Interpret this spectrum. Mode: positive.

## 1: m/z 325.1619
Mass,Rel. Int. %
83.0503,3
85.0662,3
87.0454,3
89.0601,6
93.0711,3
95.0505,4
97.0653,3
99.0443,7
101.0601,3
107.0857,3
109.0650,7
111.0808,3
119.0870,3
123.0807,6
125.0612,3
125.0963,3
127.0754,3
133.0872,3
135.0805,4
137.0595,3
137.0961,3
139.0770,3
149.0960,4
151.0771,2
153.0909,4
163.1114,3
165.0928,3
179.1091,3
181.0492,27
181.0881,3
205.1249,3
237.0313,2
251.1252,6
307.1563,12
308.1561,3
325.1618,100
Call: C15H26NaO6+; most likely C15H26O6 as [M+Na]+. No structure assigned. This scan alone may not settle the call. tR 2.3 min.
Fragment ions: 89.0601 C4H9O2+; 97.0653 C6H9O+; 99.0443 C5H7O2+; 101.0601 C5H9O2+; 107.0857 C8H11+; 109.0650 C7H9O+; 111.0808 C7H11O+; 123.0807 C8H11O+; 125.0963 C8H13O+; 127.0754 C7H11O2+; 135.0805 C9H11O+; 137.0595 C8H9O2+; 137.0961 C9H13O+; 149.0960 C10H13O+; 153.0909 C9H13O2+; 163.1114 C11H15O+; 251.1252 C12H20NaO4+ (C3H6O2 lost); 325.1618 C15H26NaO6+ (precursor)

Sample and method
Listed for the study as a whole: Homo sapiens, environmental samples
MS platform: Orbitrap (Q-Exactive)
Study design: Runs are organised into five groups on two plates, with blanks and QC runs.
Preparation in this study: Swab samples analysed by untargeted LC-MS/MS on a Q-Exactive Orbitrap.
Sample metadata: material: swab
